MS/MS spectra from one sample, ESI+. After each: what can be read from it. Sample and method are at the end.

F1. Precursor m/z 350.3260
dominant (> 50 %) | 57.0702 [C4H9+]	71.0856 [C5H11+]	89.0597	151.0965 [C6H15O4+]
major (20–50 %) | 85.1012 [C6H13+]	133.0860	333.2991 [C19H41O4+ (NH3 lost)]
minor (5–20 %) | 81.0698 [C6H9+]	87.0440 [C4H7O2+]	93.0699 [C7H9+]	95.0855 [C7H11+]	107.0701 [C4H11O3+]	109.1012 [C8H13+]	333.2208
Assignment: Tentatively 2-[2-(2-tridecoxyethoxy)ethoxy]ethanol, CCCCCCCCCCCCCOCCOCCOCCO or a related isomer (C19H40O4, [M+NH4]+). tR 7.4 min.
Possible structures for C19H40O4 [M+NH4]+ (probability): 2-[2-(2-tridecoxyethoxy)ethoxy]ethanol, CCCCCCCCCCCCCOCCOCCOCCO, p=0.55 | 2-[2-[2-(11-methyldodecoxy)ethoxy]ethoxy]ethanol, CC(C)CCCCCCCCCCOCCOCCOCCO, p=0.07 | something else, p=0.38

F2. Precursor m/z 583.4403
dominant (> 50 %) | 89.0596 [C4H9O2+]	133.0859 [C6H13O3+]
major (20–50 %) | 57.0702 [C4H9+]	71.0856 [C5H11+]	85.1011 [C6H13+]
minor (5–20 %) | 73.0648 [C4H9O+]	87.0440 [C4H7O2+]	97.1012 [C7H13+]	117.0909 [C6H13O2+]	130.0862	177.1120 [C8H17O4+]
trace (≤ 5 %) | 99.1167	241.2160 [C15H29O2+]	257.2471
Assignment: Likely Polidocanol, CCCCCCCCCCCCOCCOCCOCCOCCOCCOCCOCCOCCOCCO or a close isomer (C30H62O10, [M+H]+). Class: Organooxygen compounds. tR 7.3 min.
Possible structures for C30H62O10 [M+H]+ (probability): Polidocanol, CCCCCCCCCCCCOCCOCCOCCOCCOCCOCCOCCOCCOCCO, p=0.85 | something else, p=0.15

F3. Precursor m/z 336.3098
dominant (> 50 %) | 89.0596	151.0964 [C6H15O4+]
major (20–50 %) | 57.0702 [C4H9+]	71.0856 [C5H11+]	133.0858	319.2837 [C18H39O4+ (NH3 lost)]
minor (5–20 %) | 85.1011 [C6H13+]	107.0702 [C4H11O3+]	130.0862
trace (≤ 5 %) | 69.0699	97.1011	320.2873
Assignment: Tentatively Triethylene Glycol Monododecyl Ether, CCCCCCCCCCCCOCCOCCOCCO or a related isomer (C18H38O4, [M+NH4]+). tR 7.3 min.
Possible structures for C18H38O4 [M+NH4]+ (probability): Triethylene Glycol Monododecyl Ether, CCCCCCCCCCCCOCCOCCOCCO, p=0.51 | 2-[2-[2-(10-methylundecoxy)ethoxy]ethoxy]ethanol, CC(C)CCCCCCCCCOCCOCCOCCO, p=0.06 | 2-[2-[2-(3-methylundecoxy)ethoxy]ethoxy]ethanol, CCCCCCCCC(C)CCOCCOCCOCCO, p=0.05 | 2-[2-[2-(9-methylundecoxy)ethoxy]ethoxy]ethanol, CCC(C)CCCCCCCCOCCOCCOCCO, p=0.04 | 2-[2-[2-(5-methylundecoxy)ethoxy]ethoxy]ethanol, CCCCCCC(C)CCCCOCCOCCOCCO, p=0.03 | something else, p=0.31

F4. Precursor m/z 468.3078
dominant (> 50 %) | 180.9895 [C4H6O6P+]
major (20–50 %) | 89.0596 [C4H9O2+]	237.0520 [C8H14O6P+]
minor (5–20 %) | 57.0702 [C4H9+]	71.0855 [C5H11+]	109.1012 [C8H13+]	133.0859 [C6H13O3+]	152.9946 [C3H6O5P+]	162.9788 [C4H4O5P+]	222.0160	293.1146	311.1251 [C12H24O7P+]	367.1872 [C16H32O7P+]	423.2502 [C20H40O7P+ (C2H7N lost)]
Assignment: Tentative composition C22H47NO7P+. tR 7.4 min.

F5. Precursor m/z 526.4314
dominant (> 50 %) | 89.0597	133.0859
major (20–50 %) | 57.0702 [C4H9+]	71.0856 [C5H11+]	177.1121	327.2011 [C14H31O8+]
minor (5–20 %) | 85.1012 [C6H13+]	130.0862	509.4045 [C27H57O8+ (NH3 lost)]
trace (≤ 5 %) | 87.0440	183.2106	221.1382	239.1486 [C10H23O6+]	283.1747
Assignment: Tentatively CCCCCCCCCCCCCOCCOCCOCCOCCOCCOCCOCCO or a related isomer (C27H56O8, [M+NH4]+). tR 7.5 min.
Possible structures for C27H56O8 [M+NH4]+ (probability): CCCCCCCCCCCCCOCCOCCOCCOCCOCCOCCOCCO, p=0.68 | CC(C)CCCCCCCCCCOCCOCCOCCOCCOCCOCCOCCO, p=0.04 | something else, p=0.28

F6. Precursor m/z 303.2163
dominant (> 50 %) | 89.0233 [C3H5O3+]
major (20–50 %) | 145.0858 [C7H13O3+]
minor (5–20 %) | 57.0701 [C4H9+]	71.0128 [C3H3O2+]	113.0596 [C6H9O2+]
Assignment: [M+H]+ of C16H30O5; best candidate, uncertain: dibutyl 2-butoxybutanedioate, CCCCOC(=O)CC(OCCCC)C(=O)OCCCC. tR 7.4 min.
Possible structures for C16H30O5 [M+H]+ (probability): dibutyl 2-butoxybutanedioate, CCCCOC(=O)CC(OCCCC)C(=O)OCCCC, p=0.60 | bis(2-methylpropyl) 2-(2-methylpropoxy)butanedioate, CC(C)COC(=O)CC(OCC(C)C)C(=O)OCC(C)C, p=0.09 | something else, p=0.31

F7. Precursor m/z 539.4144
dominant (> 50 %) | 89.0596 [C4H9O2+]
major (20–50 %) | 57.0701 [C4H9+]	71.0855 [C5H11+]	133.0858 [C6H13O3+]
minor (5–20 %) | 73.0648 [C4H9O+]	85.1011 [C6H13+]	87.0440 [C4H7O2+]	117.0909 [C6H13O2+]	130.0863	177.1120 [C8H17O4+]	340.3206
trace (≤ 5 %) | 97.1012	257.2474	283.2630 [C18H35O2+]
Assignment: Likely Octaethylene glycol monododecyl ether, CCCCCCCCCCCCOCCOCCOCCOCCOCCOCCOCCOCCO or a close isomer (C28H58O9, [M+H]+). tR 7.3 min.
Possible structures for C28H58O9 [M+H]+ (probability): Octaethylene glycol monododecyl ether, CCCCCCCCCCCCOCCOCCOCCOCCOCCOCCOCCOCCO, p=0.70 | something else, p=0.30

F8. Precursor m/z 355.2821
dominant (> 50 %) | 355.2833 [precursor]
minor (5–20 %) | 81.0699 [C6H9+]	95.0855 [C7H11+]	109.1012 [C8H13+]	179.0703	207.0651	308.9000	337.2546
trace (≤ 5 %) | 57.0702 [C4H9+]	69.0699 [C5H9+]	76.0394	83.0854 [C6H11+]	331.9154	337.2163
Assignment: Tentative composition C19H40NaO4+. tR 7.6 min.

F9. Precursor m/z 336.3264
dominant (> 50 %) | 69.0700 [C5H9+]	81.0699 [C6H9+]	83.0855 [C6H11+]	95.0855 [C7H11+]	97.1012 [C7H13+]	109.1011 [C8H13+]	319.2995 [C22H39O+ (NH3 lost)]	336.3261 [precursor]
major (20–50 %) | 57.0702 [C4H9+]	67.0543 [C5H7+]	89.0597	123.1167 [C9H15+]	135.1168 [C10H15+]	301.2885 [C22H37+ (H2O + NH3 lost)]
Assignment: A weak lead: FA 22:2 amide, C22H41NO, [M+H]+. tR 7.5 min.

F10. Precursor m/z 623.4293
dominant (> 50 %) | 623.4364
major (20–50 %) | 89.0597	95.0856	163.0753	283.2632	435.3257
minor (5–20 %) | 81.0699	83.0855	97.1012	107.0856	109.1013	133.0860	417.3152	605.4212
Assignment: Small ions: 133.0860 C6H13O3+, 109.1013 C8H13+, 107.0856 C8H11+, 97.1012 C7H13+, 95.0856 C7H11+, 89.0597 C4H9O2+, 83.0855 C6H11+, 81.0699 C6H9+. Commonly read as 133.0860 (polyethylene glycol unit), 89.0597 (polyethylene glycol unit), though other structures fit. Candidate ion formulas, none certain: C31H63N2O8S+ 0.09. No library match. tR 7.6 min.

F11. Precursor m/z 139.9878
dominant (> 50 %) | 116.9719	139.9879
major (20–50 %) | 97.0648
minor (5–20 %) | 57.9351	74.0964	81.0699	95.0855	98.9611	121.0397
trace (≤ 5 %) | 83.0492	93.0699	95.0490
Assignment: Reads as inorganic or metal-containing ion. This scan alone may not settle the call. tR 7.4 min.

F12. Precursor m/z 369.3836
dominant (> 50 %) | 324.3258 [C21H42NO+ (C2H7N lost)]	369.3837 [precursor]
minor (5–20 %) | 325.3291	327.0778
trace (≤ 5 %) | 86.0964	351.2310
Assignment: Likely Stearamidopropyl dimethylamine, CCCCCCCCCCCCCCCCCC(=O)NCCCN(C)C or a close isomer (C23H48N2O, [M+H]+). tR 7.2 min.
Possible structures for C23H48N2O [M+H]+ (probability): Stearamidopropyl dimethylamine, CCCCCCCCCCCCCCCCCC(=O)NCCCN(C)C, p=0.76 | N-[3-(dimethylamino)propyl]-16-methylheptadecanamide, CC(C)CCCCCCCCCCCCCCC(=O)NCCCN(C)C, p=0.03 | something else, p=0.21

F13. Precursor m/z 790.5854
dominant (> 50 %) | 89.0596 [C4H9O2+]	133.0858 [C6H13O3+]
major (20–50 %) | 57.0701 [C4H9+]	71.0855 [C5H11+]	85.1011 [C6H13+]	177.1120 [C8H17O4+]
minor (5–20 %) | 73.0648 [C4H9O+]	87.0440 [C4H7O2+]	117.0909 [C6H13O2+]	130.0862	221.1380 [C10H21O5+]	790.5852 [precursor]
trace (≤ 5 %) | 99.1168 [C7H15+]	131.0702 [C6H11O3+]
Assignment: C39H84NO14+; most likely C39H80O14 as [M+NH4]+. No structure assigned. Class: Organooxygen compounds. tR 7.3 min.
Possible structures for C39H80O14 [M+NH4]+ (probability): CCCCCCCCCCCCCOCCOCCOCCOCCOCCOCCOCCOCCOCCOCCOCCOCCOCCO, p=0.26 | CC(C)CCCCCCCCCCOCCOCCOCCOCCOCCOCCOCCOCCOCCOCCOCCOCCOCCO, p=0.05 | something else, p=0.69

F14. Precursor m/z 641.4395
dominant (> 50 %) | 71.0856 [C5H11+]	89.0597	95.0855 [C7H11+]	109.1012 [C8H13+]	133.0859	137.1324 [C10H17+]	155.1429 [C10H19O+]	253.1960 [C19H25+]	435.3256 [C30H43O2+]	453.3362 [C30H45O3+]	623.4301 [C39H59O6+ (H2O lost)]	641.4431 [precursor]
major (20–50 %) | 57.0702 [C4H9+]	107.0855 [C8H11+]
Assignment: Tentative composition C39H61O7+. Another ion of the same compound would help confirm this. tR 7.4 min.

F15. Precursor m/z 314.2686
dominant (> 50 %) | 76.0393 [C2H6NO2+]	149.0596
minor (5–20 %) | 57.0701 [C4H9+]	69.0699 [C5H9+]	71.0855 [C5H11+]	81.0699 [C6H9+]	83.0855 [C6H11+]	85.1011 [C6H13+]	95.0855 [C7H11+]	97.1011 [C7H13+]	105.0334 [C7H5O+]	109.1011 [C8H13+]	239.2365 [C16H31O+ (C2H5NO2 lost)]
trace (≤ 5 %) | 123.1167 [C9H15+]
Assignment: Likely N-palmitoylglycine, CCCCCCCCCCCCCCCC(=O)NCC(=O)O or a close isomer (C18H35NO3, [M+H]+). tR 7.5 min.
Possible structures for C18H35NO3 [M+H]+ (probability): N-palmitoylglycine, CCCCCCCCCCCCCCCC(=O)NCC(=O)O, p=0.88 | something else, p=0.12

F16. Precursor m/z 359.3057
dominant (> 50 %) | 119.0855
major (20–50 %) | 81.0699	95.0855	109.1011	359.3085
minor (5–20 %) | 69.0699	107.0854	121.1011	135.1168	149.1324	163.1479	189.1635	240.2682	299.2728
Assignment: Candidate ion formulas, none certain: C23H39N2O+ 0.77. The first would be C23H38N2O as [M+H]+. Under C23H39N2O+: assigned ions: 299.2728 C22H35+, 240.2682 C16H34N+, 189.1635 C14H21+, 163.1479 C12H19+, 149.1324 C11H17+, 135.1168 C10H15+, 121.1011 C9H13+, 119.0855 C9H11+, 109.1011 C8H13+, 107.0854 C8H11+, 95.0855 C7H11+, 81.0699 C6H9+, 69.0699 C5H9+. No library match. tR 7.5 min.

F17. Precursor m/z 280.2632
dominant (> 50 %) | 81.0699 [C6H9+]	83.0855 [C6H11+]	95.0855 [C7H11+]	109.1011 [C8H13+]	245.2262 [C18H29+ (H2O + NH3 lost)]	263.2367 [C18H31O+ (NH3 lost)]	280.2632 [precursor]
major (20–50 %) | 57.0701 [C4H9+]	67.0543 [C5H7+]	69.0699 [C5H9+]	97.1012 [C7H13+]	121.1011 [C9H13+]	123.1167 [C9H15+]	133.1012 [C10H13+]
Assignment: The ion is C18H34NO+. tR 7.5 min.

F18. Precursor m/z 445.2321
dominant (> 50 %) | 445.2321 [precursor]
minor (5–20 %) | 179.0677 [C8H12NaO3+]	259.0339 [C8H13NaO6P+]	315.0964 [C12H21NaO6P+]	333.1069 [C12H23NaO7P+]	343.1639 [C15H29NaO5P+]	389.1694 [C16H31NaO7P+ (C4H8 lost)]
trace (≤ 5 %) | 177.0285 [C4H11NaO4P+]	231.0391 [C7H13NaO5P+]	287.1017 [C11H21NaO5P+]	316.0997	345.1809 [C15H31NaO5P+]	371.1589 [C16H29NaO6P+ (C4H10O lost)]	390.1732
Assignment: [M+Na]+ of C20H39O7P; best candidate, uncertain: dibutyl 2-dibutoxyphosphorylbutanedioate, CCCCOC(=O)CC(C(=O)OCCCC)P(=O)(OCCCC)OCCCC. tR 7.5 min.
Possible structures for C20H39O7P [M+Na]+ (probability): dibutyl 2-dibutoxyphosphorylbutanedioate, CCCCOC(=O)CC(C(=O)OCCCC)P(=O)(OCCCC)OCCCC, p=0.54 | CC(C)COC(=O)CC(C(=O)OCC(C)C)P(=O)(OCC(C)C)OCC(C)C (in silico), p=0.06 | something else, p=0.40

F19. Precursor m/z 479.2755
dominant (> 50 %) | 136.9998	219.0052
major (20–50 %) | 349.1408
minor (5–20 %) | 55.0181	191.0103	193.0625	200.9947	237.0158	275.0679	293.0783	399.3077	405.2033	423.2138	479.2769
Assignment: Small ions: 55.0181 C3H3O+. Candidate ion formulas, none certain: C23H44O8P+ 0.15. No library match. tR 7.4 min.

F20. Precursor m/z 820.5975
dominant (> 50 %) | 89.0597 [C4H9O2+]	133.0859 [C6H13O3+]
major (20–50 %) | 57.0702 [C4H9+]	71.0856 [C5H11+]	177.1121 [C8H17O4+]
minor (5–20 %) | 73.0648 [C4H9O+]	85.1012 [C6H13+]	87.0440 [C4H7O2+]	117.0910 [C6H13O2+]	130.0862	257.2474 [C16H33O2+]	301.2737 [C18H37O3+]
trace (≤ 5 %) | 97.1012 [C7H13+]	131.0702 [C6H11O3+]
Assignment: C40H86NO15+; most likely C40H82O15 as [M+NH4]+. No structure assigned. tR 7.2 min.
Possible structures for C40H82O15 [M+NH4]+ (probability): CCCCCCCCCCCCOCCOCCOCCOCCOCCOCCOCCOCCOCCOCCOCCOCCOCCOCCO, p=0.42 | something else, p=0.58

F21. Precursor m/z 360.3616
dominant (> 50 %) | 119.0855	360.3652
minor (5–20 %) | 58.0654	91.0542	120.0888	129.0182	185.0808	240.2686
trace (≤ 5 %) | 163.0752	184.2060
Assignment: Small ions: 129.0182 C5H5O4+, 119.0855 C9H11+, 91.0542 C7H7+, 58.0654 C3H8N+. Candidate ion formulas, none certain: C25H46N+ 0.27. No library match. tR 7.5 min.

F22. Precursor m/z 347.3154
dominant (> 50 %) | 89.0597
major (20–50 %) | 57.0702 [C4H9+]	71.0856 [C5H11+]	151.0965 [C6H15O4+]
minor (5–20 %) | 85.1012 [C6H13+]	107.0703 [C4H11O3+]	130.0862	133.0860
trace (≤ 5 %) | 69.0700	81.0698	83.0856	95.0855	97.1014	109.1012
Assignment: Likely 2-[2-(2-tetradecoxyethoxy)ethoxy]ethanol, CCCCCCCCCCCCCCOCCOCCOCCO or a close isomer (C20H42O4, [M+H]+). tR 7.6 min.
Possible structures for C20H42O4 [M+H]+ (probability): 2-[2-(2-tetradecoxyethoxy)ethoxy]ethanol, CCCCCCCCCCCCCCOCCOCCOCCO, p=0.70 | something else, p=0.30

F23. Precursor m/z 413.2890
dominant (> 50 %) | 101.0597 [C5H9O2+]	111.0440 [C6H7O2+]	129.0546 [C6H9O3+]	413.2883 [precursor]
major (20–50 %) | 55.0545 [C4H7+]	57.0702 [C4H9+]	69.0700 [C5H9+]	71.0856 [C5H11+]	81.0699 [C6H9+]	85.1011 [C6H13+]	95.0855 [C7H11+]	109.1012 [C8H13+]	147.0651 [C6H11O4+]	395.3670
Assignment: Tentative composition C23H41O6+. tR 7.5 min.

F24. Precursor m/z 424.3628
dominant (> 50 %) | 89.0596	133.0858
major (20–50 %) | 57.0701 [C4H9+]	71.0855 [C5H11+]	85.1011 [C6H13+]	239.1487 [C10H23O6+]	407.3364 [C22H47O6+ (NH3 lost)]
minor (5–20 %) | 130.0862	177.1120	257.2473	383.1832	408.3399
trace (≤ 5 %) | 73.0647 [C4H9O+]	151.0963 [C6H15O4+]
Assignment: Tentatively Laureth-5, CCCCCCCCCCCCOCCOCCOCCOCCOCCO or a related isomer (C22H46O6, [M+NH4]+). tR 7.3 min.
Possible structures for C22H46O6 [M+NH4]+ (probability): Laureth-5, CCCCCCCCCCCCOCCOCCOCCOCCOCCO, p=0.68 | CCCCCC(C)CCCCCOCCOCCOCCOCCOCCO, p=0.07 | CCCCCCCCC(C)CCOCCOCCOCCOCCOCCO, p=0.06 | CCCCCCC(C)CCCCOCCOCCOCCOCCOCCO, p=0.03 | something else, p=0.16

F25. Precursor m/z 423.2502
dominant (> 50 %) | 180.9893 [C4H6O6P+]
minor (5–20 %) | 152.9945 [C3H6O5P+]	162.9788 [C4H4O5P+]	199.0000 [C4H8O7P+]	222.0159	237.0519 [C8H14O6P+]	293.1144 [C12H22O6P+]	311.1251 [C12H24O7P+]
trace (≤ 5 %) | 367.1874
Assignment: [M+H]+ of C20H39O7P, probably dibutyl 2-dibutoxyphosphorylbutanedioate, CCCCOC(=O)CC(C(=O)OCCCC)P(=O)(OCCCC)OCCCC. tR 7.5 min.
Possible structures for C20H39O7P [M+H]+ (probability): dibutyl 2-dibutoxyphosphorylbutanedioate, CCCCOC(=O)CC(C(=O)OCCCC)P(=O)(OCCCC)OCCCC, p=0.75 | something else, p=0.25

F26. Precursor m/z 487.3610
dominant (> 50 %) | 487.3604 [precursor]
minor (5–20 %) | 133.1012 [C10H13+]	134.1045
trace (≤ 5 %) | 81.0699 [C6H9+]	89.0596	91.0542 [C7H7+]	95.0855 [C7H11+]	135.1078	149.0960 [C10H13O+]	391.3415 [C22H47O5+ (C3H5NaO2 lost)]
Assignment: C25H52NaO7+; most likely C25H52O7 as [M+Na]+. No structure assigned. Another ion of the same compound would help confirm this. tR 7.6 min.

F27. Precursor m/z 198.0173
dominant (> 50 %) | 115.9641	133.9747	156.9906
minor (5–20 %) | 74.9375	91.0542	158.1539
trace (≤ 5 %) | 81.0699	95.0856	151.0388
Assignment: No confident formula. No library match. tR 7.6 min.

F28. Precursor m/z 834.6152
dominant (> 50 %) | 89.0596 [C4H9O2+]	133.0859 [C6H13O3+]
major (20–50 %) | 71.0856 [C5H11+]
minor (5–20 %) | 73.0648 [C4H9O+]	85.1011 [C6H13+]	87.0440 [C4H7O2+]	117.0909 [C6H13O2+]	130.0862	177.1120 [C8H17O4+]	271.2631 [C17H35O2+]
trace (≤ 5 %) | 97.1012	131.0702 [C6H11O3+]	184.0732	221.1382
Assignment: Tentatively CCCCCCCCCCCCCOCCOCCOCCOCCOCCOCCOCCOCCOCCOCCOCCOCCOCCOCCO or a related isomer (C41H84O15, [M+NH4]+). tR 7.5 min.
Possible structures for C41H84O15 [M+NH4]+ (probability): CCCCCCCCCCCCCOCCOCCOCCOCCOCCOCCOCCOCCOCCOCCOCCOCCOCCOCCO, p=0.37 | CC(C)CCCCCCCCCCOCCOCCOCCOCCOCCOCCOCCOCCOCCOCCOCCOCCOCCOCCO, p=0.05 | something else, p=0.58

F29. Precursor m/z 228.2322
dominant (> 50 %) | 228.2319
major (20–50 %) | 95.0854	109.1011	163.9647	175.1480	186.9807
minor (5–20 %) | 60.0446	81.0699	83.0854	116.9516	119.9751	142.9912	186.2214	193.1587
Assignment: Tentative composition C14H30NO+. tR 7.3 min.

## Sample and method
Source given for the study: built environment
Instrument: Q Exactive
Extract: 50% ethanol
Material: metal surface swab
Method: C18 positive ESI Q Exactive Plus
Surface location: water_fountain
Setting: teaching building
Data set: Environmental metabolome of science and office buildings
Tags: built environment
